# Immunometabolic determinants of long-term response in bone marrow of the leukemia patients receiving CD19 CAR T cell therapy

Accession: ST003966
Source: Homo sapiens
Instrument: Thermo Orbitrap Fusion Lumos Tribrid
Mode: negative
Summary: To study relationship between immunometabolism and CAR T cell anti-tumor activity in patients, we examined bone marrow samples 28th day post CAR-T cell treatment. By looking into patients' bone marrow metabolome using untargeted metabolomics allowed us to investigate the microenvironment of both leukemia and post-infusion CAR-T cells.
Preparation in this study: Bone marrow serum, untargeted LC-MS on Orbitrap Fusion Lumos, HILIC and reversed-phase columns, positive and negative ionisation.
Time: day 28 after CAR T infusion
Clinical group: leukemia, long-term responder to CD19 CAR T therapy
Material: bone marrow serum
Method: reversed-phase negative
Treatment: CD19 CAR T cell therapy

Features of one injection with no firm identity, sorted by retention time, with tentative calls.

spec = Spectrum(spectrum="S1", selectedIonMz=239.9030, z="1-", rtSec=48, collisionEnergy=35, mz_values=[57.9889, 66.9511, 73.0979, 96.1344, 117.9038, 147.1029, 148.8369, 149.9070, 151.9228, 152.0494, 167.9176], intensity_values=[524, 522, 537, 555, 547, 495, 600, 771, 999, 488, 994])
Reads as iron adduct ion (FeC3H4O7S-). A better scan would help confirm this. Estimated probability 0.78.

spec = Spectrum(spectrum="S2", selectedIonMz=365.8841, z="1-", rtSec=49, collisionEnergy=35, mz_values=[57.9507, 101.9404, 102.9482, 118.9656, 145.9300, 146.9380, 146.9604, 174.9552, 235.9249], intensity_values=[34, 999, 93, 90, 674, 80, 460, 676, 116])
Reads as inorganic or metal-containing ion. Estimated probability 0.80.

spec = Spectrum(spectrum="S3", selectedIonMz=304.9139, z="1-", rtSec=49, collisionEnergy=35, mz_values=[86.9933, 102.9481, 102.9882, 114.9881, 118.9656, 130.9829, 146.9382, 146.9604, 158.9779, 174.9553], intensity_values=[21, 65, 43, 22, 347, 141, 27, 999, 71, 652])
Reads as inorganic or metal-containing ion. Estimated probability 0.80.

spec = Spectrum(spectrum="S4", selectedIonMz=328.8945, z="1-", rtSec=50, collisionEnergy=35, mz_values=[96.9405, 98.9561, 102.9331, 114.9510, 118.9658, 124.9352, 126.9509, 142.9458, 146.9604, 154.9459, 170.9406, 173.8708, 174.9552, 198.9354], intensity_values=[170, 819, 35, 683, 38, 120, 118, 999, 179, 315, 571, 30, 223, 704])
Reads as inorganic or metal-containing ion. Estimated probability 0.80.

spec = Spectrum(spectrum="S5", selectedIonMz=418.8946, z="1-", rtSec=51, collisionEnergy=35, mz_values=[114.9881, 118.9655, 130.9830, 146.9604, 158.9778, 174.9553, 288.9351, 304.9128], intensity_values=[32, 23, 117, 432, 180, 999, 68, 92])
Reads as inorganic or metal-containing ion. Estimated probability 0.80.

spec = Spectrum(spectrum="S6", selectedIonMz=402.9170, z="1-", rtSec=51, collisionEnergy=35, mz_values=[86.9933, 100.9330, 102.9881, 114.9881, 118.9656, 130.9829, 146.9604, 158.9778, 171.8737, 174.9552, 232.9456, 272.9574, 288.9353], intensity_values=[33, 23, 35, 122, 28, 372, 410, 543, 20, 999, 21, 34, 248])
Reads as inorganic or metal-containing ion. Estimated probability 0.80.

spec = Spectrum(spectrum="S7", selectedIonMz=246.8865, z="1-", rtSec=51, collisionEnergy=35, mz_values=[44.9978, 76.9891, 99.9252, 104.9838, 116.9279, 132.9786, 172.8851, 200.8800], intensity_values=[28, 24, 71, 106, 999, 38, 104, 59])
Reads as inorganic or metal-containing ion. Estimated probability 0.80.

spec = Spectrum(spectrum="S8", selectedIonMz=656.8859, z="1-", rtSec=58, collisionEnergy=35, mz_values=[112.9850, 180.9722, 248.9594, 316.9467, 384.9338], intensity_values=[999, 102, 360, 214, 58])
Reads as inorganic or metal-containing ion. Estimated probability 0.80.

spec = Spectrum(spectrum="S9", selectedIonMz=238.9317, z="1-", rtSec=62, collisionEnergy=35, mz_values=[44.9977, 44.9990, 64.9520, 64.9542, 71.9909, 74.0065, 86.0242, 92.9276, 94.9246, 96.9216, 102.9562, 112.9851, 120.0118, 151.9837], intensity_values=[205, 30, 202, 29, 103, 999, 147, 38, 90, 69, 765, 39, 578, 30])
Reads as salt cluster ion (C3H3O6ClNa3-). Estimated probability 0.88.

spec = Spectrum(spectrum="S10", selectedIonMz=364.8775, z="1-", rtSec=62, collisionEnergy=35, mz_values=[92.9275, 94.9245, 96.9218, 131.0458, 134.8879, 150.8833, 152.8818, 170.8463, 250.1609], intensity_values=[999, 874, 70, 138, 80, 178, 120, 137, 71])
Reads as inorganic or metal-containing ion. Estimated probability 0.80.

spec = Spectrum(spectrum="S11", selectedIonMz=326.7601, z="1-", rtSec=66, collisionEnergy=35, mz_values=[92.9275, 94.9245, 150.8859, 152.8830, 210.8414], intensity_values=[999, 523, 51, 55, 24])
Reads as inorganic or metal-containing ion. Estimated probability 0.80.

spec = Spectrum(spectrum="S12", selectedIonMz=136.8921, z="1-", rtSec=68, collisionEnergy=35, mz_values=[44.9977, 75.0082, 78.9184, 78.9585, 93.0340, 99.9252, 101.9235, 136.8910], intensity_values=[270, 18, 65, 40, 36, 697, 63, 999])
Reads as inorganic or metal-containing ion. Estimated probability 0.80.

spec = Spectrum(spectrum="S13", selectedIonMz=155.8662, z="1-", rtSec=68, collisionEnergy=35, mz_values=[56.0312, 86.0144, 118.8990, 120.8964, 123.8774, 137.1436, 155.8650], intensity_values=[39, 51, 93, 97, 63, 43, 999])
Reads as inorganic or metal-containing ion. Estimated probability 0.80.

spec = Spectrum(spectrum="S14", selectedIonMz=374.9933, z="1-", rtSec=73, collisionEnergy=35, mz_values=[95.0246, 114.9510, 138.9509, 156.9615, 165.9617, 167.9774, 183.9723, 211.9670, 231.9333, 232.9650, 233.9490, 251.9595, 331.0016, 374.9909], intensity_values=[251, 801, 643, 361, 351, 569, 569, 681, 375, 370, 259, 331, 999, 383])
Reads as inorganic or metal-containing ion. Estimated probability 0.80.

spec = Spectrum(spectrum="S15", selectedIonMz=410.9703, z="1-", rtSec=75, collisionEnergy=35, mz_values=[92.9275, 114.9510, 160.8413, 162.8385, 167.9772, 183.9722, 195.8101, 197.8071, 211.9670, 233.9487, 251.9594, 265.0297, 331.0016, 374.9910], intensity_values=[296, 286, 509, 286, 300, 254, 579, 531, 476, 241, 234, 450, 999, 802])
Reads as inorganic or metal-containing ion. Estimated probability 0.65.

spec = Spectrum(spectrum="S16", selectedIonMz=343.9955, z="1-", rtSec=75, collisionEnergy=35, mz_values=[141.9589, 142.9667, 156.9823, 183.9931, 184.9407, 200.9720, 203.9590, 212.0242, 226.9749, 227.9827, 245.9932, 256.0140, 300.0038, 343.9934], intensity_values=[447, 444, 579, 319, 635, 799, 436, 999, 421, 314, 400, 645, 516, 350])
Reads as inorganic or metal-containing ion. Estimated probability 0.80.

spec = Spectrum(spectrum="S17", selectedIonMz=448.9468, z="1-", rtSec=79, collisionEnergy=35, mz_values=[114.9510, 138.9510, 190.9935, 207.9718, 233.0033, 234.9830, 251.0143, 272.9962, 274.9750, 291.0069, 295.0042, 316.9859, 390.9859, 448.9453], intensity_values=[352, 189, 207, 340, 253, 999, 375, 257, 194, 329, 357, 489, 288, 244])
Reads as inorganic or metal-containing ion. Estimated probability 0.80.

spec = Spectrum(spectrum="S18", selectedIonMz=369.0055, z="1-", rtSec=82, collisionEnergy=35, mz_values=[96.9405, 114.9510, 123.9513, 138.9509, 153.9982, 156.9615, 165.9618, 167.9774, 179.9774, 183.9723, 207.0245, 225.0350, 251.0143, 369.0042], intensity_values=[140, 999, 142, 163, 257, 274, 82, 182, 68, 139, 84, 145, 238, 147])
Reads as inorganic or metal-containing ion. Estimated probability 0.80.

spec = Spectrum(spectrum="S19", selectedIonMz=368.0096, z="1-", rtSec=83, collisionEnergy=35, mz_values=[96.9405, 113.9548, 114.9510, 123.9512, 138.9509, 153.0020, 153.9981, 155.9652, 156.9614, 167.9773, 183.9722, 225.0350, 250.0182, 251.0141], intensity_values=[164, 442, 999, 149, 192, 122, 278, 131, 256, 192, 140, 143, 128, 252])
Reads as inorganic or metal-containing ion. Estimated probability 0.80.

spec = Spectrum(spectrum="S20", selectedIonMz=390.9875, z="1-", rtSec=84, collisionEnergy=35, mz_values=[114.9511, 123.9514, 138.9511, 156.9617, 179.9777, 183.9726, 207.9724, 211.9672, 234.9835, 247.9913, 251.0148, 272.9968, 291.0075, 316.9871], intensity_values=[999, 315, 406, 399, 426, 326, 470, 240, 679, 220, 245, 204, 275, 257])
Reads as inorganic or metal-containing ion. Estimated probability 0.80.

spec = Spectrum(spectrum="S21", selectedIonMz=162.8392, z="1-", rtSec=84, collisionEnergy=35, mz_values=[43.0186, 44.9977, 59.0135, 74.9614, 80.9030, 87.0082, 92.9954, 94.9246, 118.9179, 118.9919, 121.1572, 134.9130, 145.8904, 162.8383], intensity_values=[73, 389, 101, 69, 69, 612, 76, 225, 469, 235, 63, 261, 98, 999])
Formula: undetermined. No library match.

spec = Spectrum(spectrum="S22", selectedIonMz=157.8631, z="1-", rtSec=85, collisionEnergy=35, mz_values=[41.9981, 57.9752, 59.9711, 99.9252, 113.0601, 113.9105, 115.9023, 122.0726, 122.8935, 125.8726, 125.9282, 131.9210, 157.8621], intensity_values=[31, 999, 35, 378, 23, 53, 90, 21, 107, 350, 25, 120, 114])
Reads as inorganic or metal-containing ion. Estimated probability 0.80.

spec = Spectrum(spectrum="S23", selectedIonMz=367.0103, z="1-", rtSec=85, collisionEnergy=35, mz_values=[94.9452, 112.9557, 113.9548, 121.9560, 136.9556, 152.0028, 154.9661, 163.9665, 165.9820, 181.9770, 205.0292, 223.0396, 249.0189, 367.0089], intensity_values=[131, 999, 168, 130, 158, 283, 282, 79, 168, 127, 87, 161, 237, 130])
Reads as metal adduct ion. Estimated probability 0.56.

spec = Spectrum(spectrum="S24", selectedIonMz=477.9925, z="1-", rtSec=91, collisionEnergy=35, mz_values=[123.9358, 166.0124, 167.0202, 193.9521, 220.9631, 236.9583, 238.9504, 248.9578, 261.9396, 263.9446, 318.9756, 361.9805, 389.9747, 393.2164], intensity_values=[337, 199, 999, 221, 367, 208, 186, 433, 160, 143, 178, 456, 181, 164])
Reads as inorganic or metal-containing ion. Estimated probability 0.80.

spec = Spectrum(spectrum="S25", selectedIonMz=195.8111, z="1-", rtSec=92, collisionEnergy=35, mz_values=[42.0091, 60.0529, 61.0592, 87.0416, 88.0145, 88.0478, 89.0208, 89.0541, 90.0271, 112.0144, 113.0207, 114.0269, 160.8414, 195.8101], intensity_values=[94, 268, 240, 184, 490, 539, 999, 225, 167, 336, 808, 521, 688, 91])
Reads as inorganic or metal-containing ion. A better scan would help confirm this. Estimated probability 0.78.

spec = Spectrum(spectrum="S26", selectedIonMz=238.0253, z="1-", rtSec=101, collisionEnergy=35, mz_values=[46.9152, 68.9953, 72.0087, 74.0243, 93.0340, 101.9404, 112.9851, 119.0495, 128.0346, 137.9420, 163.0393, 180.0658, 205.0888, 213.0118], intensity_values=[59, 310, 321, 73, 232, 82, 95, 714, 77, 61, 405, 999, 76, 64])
Formula: undetermined. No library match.

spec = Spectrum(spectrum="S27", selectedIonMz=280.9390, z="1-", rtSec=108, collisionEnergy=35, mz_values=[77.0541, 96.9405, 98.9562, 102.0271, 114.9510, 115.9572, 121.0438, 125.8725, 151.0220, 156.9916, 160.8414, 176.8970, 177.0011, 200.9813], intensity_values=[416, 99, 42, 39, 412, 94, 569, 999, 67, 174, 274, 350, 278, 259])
Reads as inorganic or metal-containing ion. Estimated probability 0.80.

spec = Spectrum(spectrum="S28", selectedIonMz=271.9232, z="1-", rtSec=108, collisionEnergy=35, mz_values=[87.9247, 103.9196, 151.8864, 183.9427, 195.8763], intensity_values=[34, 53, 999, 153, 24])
Reads as inorganic or metal-containing ion. Estimated probability 0.80.

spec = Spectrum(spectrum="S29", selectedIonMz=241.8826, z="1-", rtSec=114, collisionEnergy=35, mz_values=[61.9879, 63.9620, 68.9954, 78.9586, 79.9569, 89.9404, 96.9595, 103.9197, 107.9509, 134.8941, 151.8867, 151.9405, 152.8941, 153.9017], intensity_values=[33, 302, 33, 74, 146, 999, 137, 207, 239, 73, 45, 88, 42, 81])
Reads as inorganic or metal-containing ion. Estimated probability 0.80.
